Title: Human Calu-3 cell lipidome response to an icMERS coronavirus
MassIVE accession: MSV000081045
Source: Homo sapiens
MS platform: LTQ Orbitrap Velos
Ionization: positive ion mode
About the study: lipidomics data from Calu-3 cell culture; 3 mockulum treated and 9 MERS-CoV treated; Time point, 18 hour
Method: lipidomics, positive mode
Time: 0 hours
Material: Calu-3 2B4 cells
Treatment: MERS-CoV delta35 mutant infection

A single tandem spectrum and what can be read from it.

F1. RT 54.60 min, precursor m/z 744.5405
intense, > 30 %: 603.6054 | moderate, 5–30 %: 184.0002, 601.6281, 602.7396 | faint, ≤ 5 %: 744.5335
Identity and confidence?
Ion formula probably C41H77NO8P+. The selected precursor is its M+2 isotope peak.
